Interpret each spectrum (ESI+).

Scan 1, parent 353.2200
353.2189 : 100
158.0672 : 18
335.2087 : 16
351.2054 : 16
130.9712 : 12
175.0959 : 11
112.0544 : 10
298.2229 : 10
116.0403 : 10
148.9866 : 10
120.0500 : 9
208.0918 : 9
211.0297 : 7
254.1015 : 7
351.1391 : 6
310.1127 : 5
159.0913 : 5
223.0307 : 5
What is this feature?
Losses from the precursor: H2O to 335.2087. Low-mass fragments fit 159.0913 C10H11N2+. Often a marker: 159.0913 (tryptophan immonium); isomers are possible. Formula: undetermined. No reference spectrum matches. Retention time: 4.1 min.

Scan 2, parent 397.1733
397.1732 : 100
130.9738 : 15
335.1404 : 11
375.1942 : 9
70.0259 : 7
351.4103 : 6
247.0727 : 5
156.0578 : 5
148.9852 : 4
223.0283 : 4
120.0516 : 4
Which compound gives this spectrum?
Best ion formula, uncertain: C20H26N2NaO5+. This scan alone may not settle the call. Retention time: 4.6 min.
Peak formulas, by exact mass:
70.0259: CH5NNaO+
156.0578: C11H8O+•
247.0727: C15H12NaO2+
397.1732: C20H26N2NaO5+ precursor

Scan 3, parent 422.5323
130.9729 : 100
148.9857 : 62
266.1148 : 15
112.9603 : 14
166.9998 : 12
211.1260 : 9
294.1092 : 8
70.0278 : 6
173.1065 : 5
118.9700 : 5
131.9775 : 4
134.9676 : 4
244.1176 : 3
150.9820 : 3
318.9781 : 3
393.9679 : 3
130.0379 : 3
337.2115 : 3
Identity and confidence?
Likely inorganic or metal-containing ion. Retention time: 4.4 min.

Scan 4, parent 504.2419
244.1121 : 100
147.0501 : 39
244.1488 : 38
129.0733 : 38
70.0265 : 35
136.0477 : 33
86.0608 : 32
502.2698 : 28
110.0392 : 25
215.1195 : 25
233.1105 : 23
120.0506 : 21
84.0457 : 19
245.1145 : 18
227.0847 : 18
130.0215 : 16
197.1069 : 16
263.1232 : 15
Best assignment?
Formula: undetermined. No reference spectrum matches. Retention time: 2.6 min.

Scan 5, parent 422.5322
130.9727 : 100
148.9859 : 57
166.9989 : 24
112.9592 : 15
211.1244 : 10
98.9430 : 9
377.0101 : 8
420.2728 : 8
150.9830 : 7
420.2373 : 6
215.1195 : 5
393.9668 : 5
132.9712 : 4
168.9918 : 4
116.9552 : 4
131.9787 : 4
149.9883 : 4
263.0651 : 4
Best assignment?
Likely inorganic or metal-containing ion. Retention time: 4.3 min.

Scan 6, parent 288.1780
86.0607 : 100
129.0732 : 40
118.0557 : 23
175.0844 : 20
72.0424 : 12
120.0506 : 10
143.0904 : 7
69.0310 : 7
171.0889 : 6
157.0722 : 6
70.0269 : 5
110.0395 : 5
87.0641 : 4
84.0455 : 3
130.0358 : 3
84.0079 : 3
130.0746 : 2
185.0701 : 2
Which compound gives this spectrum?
Reads as magnesium adduct ion (MgC11H26N3O4+). Retention time: 2.3 min.

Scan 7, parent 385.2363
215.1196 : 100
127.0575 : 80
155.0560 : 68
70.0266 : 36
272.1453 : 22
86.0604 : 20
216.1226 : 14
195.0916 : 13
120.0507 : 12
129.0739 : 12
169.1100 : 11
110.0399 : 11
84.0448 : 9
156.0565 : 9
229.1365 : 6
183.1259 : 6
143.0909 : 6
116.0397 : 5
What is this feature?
Low-mass fragments fit 86.0604 C4H8NO+, 84.0448 C4H6NO+. Formula: undetermined. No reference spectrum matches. Retention time: 2.6 min.

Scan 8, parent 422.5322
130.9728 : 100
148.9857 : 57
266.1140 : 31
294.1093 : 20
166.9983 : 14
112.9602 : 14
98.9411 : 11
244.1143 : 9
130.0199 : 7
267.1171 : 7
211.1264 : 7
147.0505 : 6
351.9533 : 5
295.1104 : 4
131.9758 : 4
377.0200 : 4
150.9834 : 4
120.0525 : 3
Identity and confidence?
Likely inorganic or metal-containing ion. This scan alone may not settle the call. Retention time: 4.4 min.

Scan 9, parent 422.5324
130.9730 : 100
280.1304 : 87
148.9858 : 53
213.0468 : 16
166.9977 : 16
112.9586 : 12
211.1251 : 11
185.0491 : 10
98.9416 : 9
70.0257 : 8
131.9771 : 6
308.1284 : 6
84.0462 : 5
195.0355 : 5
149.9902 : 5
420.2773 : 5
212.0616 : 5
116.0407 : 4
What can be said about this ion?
Likely inorganic or metal-containing ion. This scan alone may not settle the call. Retention time: 4.2 min.

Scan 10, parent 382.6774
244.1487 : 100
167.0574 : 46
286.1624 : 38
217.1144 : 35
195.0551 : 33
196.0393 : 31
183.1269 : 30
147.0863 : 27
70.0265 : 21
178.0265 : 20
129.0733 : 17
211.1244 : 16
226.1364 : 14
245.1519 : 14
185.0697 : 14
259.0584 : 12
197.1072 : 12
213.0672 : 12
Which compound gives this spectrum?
Formula: undetermined. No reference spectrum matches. Retention time: 2.3 min.

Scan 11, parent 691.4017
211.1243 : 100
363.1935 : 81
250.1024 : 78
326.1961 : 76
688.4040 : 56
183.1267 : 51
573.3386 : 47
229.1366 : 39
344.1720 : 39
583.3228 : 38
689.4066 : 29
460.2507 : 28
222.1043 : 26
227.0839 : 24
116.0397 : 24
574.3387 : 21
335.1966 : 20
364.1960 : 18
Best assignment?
Formula: undetermined. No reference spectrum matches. Retention time: 3.8 min.

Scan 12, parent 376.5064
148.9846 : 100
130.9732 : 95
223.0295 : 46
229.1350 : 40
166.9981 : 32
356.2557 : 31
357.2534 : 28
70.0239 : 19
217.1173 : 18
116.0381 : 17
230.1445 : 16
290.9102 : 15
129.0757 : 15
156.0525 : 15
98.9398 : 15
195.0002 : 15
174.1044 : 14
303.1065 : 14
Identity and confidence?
Likely inorganic or metal-containing ion. This scan alone may not settle the call. Retention time: 4.2 min.

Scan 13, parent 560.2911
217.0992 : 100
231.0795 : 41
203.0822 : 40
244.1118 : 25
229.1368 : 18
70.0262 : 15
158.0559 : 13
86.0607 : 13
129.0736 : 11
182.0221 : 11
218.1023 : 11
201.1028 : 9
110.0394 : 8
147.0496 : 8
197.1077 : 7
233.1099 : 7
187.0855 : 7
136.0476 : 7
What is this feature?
Formula: undetermined. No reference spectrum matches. Retention time: 2.5 min.

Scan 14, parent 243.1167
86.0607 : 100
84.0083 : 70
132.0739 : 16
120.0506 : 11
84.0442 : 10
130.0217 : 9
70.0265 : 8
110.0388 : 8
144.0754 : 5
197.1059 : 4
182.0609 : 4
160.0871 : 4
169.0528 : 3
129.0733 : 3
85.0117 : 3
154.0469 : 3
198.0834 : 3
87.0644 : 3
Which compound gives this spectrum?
Low-mass fragments fit 84.0442 C4H6NO+, 84.0083 C3H2NO2+. Formula: undetermined. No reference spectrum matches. Retention time: 2.5 min.

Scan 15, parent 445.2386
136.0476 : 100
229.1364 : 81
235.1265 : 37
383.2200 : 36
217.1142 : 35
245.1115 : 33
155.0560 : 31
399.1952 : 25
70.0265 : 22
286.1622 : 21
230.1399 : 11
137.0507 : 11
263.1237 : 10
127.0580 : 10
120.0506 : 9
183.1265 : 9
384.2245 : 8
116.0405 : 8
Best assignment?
Reads as magnesium adduct ion (MgC17H38N2O8Na+). Retention time: 3.4 min.

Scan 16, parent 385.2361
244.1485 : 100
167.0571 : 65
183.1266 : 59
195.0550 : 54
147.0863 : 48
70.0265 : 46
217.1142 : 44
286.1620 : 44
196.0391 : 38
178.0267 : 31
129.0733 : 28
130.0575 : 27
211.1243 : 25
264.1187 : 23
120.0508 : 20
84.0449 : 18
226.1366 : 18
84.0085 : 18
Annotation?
Low-mass fragments fit 84.0449 C4H6NO+, 84.0085 C3H2NO2+. Often a marker: 84.0449 (glutamate or glutamine fragment); isomers are possible. Formula: undetermined. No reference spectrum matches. Retention time: 2.3 min.

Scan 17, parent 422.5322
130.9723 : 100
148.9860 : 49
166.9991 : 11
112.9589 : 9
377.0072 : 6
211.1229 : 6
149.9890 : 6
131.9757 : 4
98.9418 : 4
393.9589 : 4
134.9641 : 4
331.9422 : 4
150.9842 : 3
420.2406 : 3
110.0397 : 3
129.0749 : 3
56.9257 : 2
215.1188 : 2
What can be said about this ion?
Likely inorganic or metal-containing ion. Retention time: 4.3 min.

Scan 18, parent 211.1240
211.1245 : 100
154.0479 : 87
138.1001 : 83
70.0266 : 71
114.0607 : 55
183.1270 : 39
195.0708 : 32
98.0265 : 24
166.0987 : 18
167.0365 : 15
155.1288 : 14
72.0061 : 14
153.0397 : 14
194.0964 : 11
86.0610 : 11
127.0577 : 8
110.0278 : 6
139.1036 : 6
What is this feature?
Losses from the precursor: NH3 to 194.0964. Formula: undetermined. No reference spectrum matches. Retention time: 2.7 min.

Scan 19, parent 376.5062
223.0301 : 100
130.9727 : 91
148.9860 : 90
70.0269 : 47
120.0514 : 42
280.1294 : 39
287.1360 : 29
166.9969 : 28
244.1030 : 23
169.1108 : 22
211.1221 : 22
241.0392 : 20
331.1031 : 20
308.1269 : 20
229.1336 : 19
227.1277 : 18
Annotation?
Likely inorganic or metal-containing ion. This scan alone may not settle the call. Retention time: 4.3 min.

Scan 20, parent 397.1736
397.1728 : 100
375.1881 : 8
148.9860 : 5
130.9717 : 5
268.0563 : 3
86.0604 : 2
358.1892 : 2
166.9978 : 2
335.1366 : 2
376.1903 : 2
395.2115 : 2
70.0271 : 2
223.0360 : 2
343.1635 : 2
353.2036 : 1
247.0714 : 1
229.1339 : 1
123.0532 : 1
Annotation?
Best ion formula, uncertain: C20H26N2NaO5+. This scan alone may not settle the call. Retention time: 4.6 min.

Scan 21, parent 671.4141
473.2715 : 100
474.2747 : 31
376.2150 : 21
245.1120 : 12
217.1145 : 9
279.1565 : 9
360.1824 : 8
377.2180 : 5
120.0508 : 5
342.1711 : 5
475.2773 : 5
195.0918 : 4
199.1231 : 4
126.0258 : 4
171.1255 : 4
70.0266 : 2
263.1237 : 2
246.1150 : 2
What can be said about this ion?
Best ion formula, uncertain: C35H55N6O7+. This spectrum alone may not be enough to confirm it. Retention time: 3.4 min.
Peak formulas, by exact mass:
195.0918: C13H11N2+
245.1120: C8H15N5O4+•
279.1565: C12H19N6O2+
360.1824: C21H22N5O+
376.2150: C24H28N2O2+•
473.2715: C20H37N6O7+

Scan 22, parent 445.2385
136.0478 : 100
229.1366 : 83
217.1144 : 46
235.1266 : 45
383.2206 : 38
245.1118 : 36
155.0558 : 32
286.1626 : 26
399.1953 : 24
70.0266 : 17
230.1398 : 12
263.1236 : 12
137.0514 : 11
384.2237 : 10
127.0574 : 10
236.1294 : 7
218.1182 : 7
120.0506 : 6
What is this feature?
Reads as magnesium adduct ion (MgC17H38N2O8Na+). Retention time: 3.4 min.

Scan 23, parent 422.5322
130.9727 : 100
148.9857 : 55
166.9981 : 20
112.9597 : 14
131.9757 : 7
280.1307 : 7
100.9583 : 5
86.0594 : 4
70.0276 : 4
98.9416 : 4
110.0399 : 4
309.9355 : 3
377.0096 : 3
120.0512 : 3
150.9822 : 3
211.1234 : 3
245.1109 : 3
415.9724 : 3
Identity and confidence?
Likely inorganic or metal-containing ion. Retention time: 4.3 min.

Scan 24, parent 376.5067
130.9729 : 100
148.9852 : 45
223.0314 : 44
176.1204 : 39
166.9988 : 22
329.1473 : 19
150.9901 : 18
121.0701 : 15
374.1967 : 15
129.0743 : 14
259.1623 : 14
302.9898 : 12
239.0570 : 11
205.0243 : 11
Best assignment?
Likely inorganic or metal-containing ion. This scan alone may not settle the call. Retention time: 4.2 min.

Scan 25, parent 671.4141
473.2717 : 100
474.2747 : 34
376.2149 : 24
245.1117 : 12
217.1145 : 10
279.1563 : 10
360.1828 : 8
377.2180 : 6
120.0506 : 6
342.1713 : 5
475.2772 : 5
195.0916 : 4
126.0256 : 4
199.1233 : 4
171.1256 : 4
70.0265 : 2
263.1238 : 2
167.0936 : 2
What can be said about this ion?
Best ion formula, uncertain: C35H55N6O7+. This spectrum alone may not be enough to confirm it. Retention time: 3.4 min.
Peak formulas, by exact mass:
195.0916: C13H11N2+
245.1117: C8H15N5O4+•
279.1563: C12H19N6O2+
342.1713: C21H20N5+
360.1828: C21H22N5O+
376.2149: C24H28N2O2+•
473.2717: C20H37N6O7+

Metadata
Sample origin: Staphylococcus sp.
MS platform: impact HD
Extract: SPE HLB, 100% MeOH elution
Medium: TSB
Material: culture extract of skin isolate
Setting: human skin isolate
Project: Human Skin Microbiome Isolates
